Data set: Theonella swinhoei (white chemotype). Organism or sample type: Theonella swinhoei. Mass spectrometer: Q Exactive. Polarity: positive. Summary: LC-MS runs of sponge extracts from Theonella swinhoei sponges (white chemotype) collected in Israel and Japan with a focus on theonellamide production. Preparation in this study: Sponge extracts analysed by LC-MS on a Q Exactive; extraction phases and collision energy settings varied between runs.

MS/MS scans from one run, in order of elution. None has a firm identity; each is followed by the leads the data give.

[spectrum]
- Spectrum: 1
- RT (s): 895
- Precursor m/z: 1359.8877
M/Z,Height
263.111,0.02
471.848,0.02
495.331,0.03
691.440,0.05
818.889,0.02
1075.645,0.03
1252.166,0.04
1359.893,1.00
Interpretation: Best ion formula, uncertain: C74H128NaO20+.

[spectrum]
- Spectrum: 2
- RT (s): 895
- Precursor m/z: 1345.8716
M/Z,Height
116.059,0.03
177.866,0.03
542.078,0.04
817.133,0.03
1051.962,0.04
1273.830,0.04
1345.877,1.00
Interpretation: Best ion formula, uncertain: C73H126NaO20+. A better scan would help confirm this.

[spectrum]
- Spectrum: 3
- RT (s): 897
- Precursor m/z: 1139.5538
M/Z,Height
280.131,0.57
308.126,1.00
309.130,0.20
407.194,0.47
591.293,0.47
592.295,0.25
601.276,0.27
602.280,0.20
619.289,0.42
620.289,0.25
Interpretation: No confident formula. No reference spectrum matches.

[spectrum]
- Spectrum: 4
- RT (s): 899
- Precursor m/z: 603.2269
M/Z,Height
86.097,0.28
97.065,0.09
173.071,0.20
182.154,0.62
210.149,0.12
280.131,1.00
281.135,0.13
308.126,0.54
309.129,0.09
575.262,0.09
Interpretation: By mass alone: 97.065 C6H9O+, 86.097 C5H12N+. Often a marker: 86.097 (leucine or isoleucine immonium); isomers are possible. No confident formula. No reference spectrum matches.

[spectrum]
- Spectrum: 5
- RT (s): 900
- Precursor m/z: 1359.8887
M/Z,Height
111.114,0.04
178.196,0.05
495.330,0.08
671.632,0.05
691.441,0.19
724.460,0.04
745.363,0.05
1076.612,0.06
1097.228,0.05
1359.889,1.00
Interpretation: Best ion formula, uncertain: C74H128NaO20+. A better scan would help confirm this.

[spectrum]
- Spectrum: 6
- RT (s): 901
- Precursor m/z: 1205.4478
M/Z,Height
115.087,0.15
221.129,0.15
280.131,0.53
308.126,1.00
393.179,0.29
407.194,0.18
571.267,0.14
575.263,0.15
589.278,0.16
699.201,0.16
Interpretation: By mass alone: 115.087 C5H11N2O+. No confident formula. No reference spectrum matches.

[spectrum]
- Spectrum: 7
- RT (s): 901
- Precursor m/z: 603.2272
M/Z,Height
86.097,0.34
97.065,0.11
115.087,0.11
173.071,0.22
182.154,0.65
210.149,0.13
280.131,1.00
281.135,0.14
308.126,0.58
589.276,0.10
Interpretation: By mass alone: 115.087 C5H11N2O+, 97.065 C6H9O+, 86.097 C5H12N+. Often a marker: 86.097 (leucine or isoleucine immonium); isomers are possible. No confident formula. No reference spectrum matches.

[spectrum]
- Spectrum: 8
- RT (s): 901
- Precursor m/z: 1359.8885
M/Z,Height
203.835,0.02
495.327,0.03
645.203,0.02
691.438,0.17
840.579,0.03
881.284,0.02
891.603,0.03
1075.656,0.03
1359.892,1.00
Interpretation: Best ion formula, uncertain: C74H128NaO20+. A better scan would help confirm this.

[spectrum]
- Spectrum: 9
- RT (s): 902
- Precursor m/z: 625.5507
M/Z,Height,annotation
53.027,0.04,
70.066,0.09,C4H8N+
115.087,1.00,C5H11N2O+
123.936,0.05,
259.325,0.05,
365.317,0.25,C22H41N2O2+
383.327,0.11,C22H43N2O3+
400.764,0.05,
Interpretation: Ion C37H73N2O5+, likely [M+H]+ of C37H72N2O5; structure open.
Candidates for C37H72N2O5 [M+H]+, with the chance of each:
  Ornithine-containing lipid, CC(C)CCCCCCCCCCCC(=O)OC(CCCCCCCCCCCC(C)C)CC(=O)NC(CCCN)C(=O)O: 0.19
  CCCCCCCCCCCCCCC(CC(=O)NC(CCCN)C(=O)O)OC(=O)CCCCCCCCCCCC(C)C (in silico): 0.05
  other: 0.76

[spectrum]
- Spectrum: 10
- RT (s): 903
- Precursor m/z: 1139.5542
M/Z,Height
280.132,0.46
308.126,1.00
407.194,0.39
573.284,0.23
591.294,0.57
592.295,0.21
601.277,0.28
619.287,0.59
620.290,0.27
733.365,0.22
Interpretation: No confident formula. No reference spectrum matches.

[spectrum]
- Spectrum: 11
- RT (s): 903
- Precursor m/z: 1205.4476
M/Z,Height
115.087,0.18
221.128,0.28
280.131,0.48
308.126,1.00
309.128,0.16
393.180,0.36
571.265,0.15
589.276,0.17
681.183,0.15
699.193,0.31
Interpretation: By mass alone: 115.087 C5H11N2O+. No confident formula. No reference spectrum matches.

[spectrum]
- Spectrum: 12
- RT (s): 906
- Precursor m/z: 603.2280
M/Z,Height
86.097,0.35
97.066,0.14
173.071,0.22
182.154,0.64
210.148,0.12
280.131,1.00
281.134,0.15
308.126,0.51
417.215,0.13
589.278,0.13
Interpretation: By mass alone: 97.066 C6H9O+, 86.097 C5H12N+. Often a marker: 86.097 (leucine or isoleucine immonium); isomers are possible. No confident formula. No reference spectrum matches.

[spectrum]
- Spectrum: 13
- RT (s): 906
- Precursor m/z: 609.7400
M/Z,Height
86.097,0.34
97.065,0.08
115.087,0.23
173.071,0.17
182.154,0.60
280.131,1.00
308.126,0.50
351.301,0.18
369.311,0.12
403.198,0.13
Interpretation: By mass alone: 115.087 C5H11N2O+, 97.065 C6H9O+, 86.097 C5H12N+. Often a marker: 86.097 (leucine or isoleucine immonium); isomers are possible. No confident formula. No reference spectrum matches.

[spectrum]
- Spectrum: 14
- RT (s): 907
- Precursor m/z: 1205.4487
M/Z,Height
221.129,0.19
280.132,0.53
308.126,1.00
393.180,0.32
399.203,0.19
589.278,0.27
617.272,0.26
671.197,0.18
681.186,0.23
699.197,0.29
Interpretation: No confident formula. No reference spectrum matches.

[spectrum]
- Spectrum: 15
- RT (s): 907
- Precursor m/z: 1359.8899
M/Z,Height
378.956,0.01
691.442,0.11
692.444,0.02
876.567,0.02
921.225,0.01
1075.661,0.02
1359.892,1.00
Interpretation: Best ion formula, uncertain: C74H128NaO20+.

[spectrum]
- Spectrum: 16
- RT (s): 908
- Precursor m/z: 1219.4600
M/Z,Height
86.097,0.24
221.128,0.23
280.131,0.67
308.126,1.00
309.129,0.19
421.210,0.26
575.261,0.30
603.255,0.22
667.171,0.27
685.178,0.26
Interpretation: By mass alone: 86.097 C5H12N+. Often a marker: 86.097 (leucine or isoleucine immonium); isomers are possible. No confident formula. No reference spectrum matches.

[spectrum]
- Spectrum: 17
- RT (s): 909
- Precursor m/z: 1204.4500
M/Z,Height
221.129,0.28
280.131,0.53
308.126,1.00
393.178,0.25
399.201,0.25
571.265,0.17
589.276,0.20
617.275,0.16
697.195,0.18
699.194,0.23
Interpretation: No confident formula. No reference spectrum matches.

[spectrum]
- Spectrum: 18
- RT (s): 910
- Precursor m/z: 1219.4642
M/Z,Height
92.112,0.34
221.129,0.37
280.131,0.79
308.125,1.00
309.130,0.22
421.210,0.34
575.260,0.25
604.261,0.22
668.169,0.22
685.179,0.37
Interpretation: No confident formula. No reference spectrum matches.

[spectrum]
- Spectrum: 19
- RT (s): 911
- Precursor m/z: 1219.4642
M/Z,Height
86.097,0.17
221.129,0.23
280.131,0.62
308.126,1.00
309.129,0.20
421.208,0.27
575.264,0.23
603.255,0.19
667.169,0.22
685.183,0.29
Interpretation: By mass alone: 86.097 C5H12N+. Often a marker: 86.097 (leucine or isoleucine immonium); isomers are possible. No confident formula. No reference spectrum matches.

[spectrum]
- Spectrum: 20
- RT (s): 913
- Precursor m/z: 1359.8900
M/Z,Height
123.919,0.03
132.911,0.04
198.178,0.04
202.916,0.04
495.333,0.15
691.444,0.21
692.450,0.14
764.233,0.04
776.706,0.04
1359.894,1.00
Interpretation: Best ion formula, uncertain: C74H128NaO20+. A better scan would help confirm this.

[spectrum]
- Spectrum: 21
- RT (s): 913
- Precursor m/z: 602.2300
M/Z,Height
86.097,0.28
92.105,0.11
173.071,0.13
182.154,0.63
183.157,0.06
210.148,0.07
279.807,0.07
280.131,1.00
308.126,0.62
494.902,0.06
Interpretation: By mass alone: 86.097 C5H12N+. Often a marker: 86.097 (leucine or isoleucine immonium); isomers are possible. No confident formula. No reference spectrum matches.

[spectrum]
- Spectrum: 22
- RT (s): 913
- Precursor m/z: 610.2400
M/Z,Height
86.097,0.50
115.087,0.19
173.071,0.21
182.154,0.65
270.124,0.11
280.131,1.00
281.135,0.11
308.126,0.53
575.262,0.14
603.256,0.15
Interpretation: By mass alone: 115.087 C5H11N2O+, 86.097 C5H12N+. Often a marker: 86.097 (leucine or isoleucine immonium); isomers are possible. No confident formula. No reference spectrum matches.

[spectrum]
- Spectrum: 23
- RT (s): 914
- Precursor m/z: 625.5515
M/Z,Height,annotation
70.066,0.30,C4H8N+
115.087,1.00,C5H11N2O+
232.209,0.05,
347.307,0.08,
365.315,0.34,
383.326,0.19,
566.654,0.05,
625.560,0.09,C37H73N2O5+ (precursor)
Interpretation: Best ion formula, uncertain: C37H73N2O5+. The call may need more than this one scan.

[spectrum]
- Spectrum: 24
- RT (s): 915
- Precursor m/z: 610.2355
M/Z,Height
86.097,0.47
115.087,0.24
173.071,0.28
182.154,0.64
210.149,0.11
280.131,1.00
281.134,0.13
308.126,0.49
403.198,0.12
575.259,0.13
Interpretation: By mass alone: 115.087 C5H11N2O+, 86.097 C5H12N+. Often a marker: 86.097 (leucine or isoleucine immonium); isomers are possible. No confident formula. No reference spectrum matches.

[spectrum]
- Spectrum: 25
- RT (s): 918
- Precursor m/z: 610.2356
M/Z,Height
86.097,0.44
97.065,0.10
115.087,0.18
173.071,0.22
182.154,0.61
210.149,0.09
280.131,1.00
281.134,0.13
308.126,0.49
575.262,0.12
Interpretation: By mass alone: 115.087 C5H11N2O+, 97.065 C6H9O+, 86.097 C5H12N+. Often a marker: 86.097 (leucine or isoleucine immonium); isomers are possible. No confident formula. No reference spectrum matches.

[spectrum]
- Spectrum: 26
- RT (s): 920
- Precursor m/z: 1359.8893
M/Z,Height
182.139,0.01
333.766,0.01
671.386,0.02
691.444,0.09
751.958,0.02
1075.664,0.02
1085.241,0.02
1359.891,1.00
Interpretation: Best ion formula, uncertain: C74H128NaO20+.

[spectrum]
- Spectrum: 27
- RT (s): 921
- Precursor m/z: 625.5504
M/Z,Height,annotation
70.066,0.22,C4H8N+
92.113,0.12,
105.087,0.04,
115.087,1.00,C5H11N2O+
365.317,0.30,C22H41N2O2+
383.327,0.18,C22H43N2O3+
387.791,0.04,
426.163,0.05,
Interpretation: Ion C37H73N2O5+, likely [M+H]+ of C37H72N2O5; structure open. Class: Carboxylic acids and derivatives.
Candidates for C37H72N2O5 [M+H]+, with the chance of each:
  Ornithine-containing lipid, CC(C)CCCCCCCCCCCC(=O)OC(CCCCCCCCCCCC(C)C)CC(=O)NC(CCCN)C(=O)O: 0.19
  CCCCCCCCCCCCCCC(CC(=O)NC(CCCN)C(=O)O)OC(=O)CCCCCCCCCCCC(C)C (in silico): 0.05
  other: 0.76

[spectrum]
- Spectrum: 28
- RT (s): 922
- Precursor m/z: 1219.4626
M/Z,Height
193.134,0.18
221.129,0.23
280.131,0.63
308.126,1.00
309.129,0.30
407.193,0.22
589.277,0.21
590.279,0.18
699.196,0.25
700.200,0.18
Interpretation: No confident formula. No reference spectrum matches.

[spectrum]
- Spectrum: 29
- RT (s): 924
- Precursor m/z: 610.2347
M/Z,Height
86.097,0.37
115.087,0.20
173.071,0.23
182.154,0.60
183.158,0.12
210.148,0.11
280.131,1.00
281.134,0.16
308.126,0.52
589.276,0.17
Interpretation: By mass alone: 115.087 C5H11N2O+, 86.097 C5H12N+. Often a marker: 86.097 (leucine or isoleucine immonium); isomers are possible. No confident formula. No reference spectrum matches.

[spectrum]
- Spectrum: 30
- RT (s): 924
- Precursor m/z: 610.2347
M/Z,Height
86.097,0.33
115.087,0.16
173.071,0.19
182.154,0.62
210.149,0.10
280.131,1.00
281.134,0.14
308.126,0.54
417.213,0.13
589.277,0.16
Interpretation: By mass alone: 115.087 C5H11N2O+, 86.097 C5H12N+. Often a marker: 86.097 (leucine or isoleucine immonium); isomers are possible. No confident formula. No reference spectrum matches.
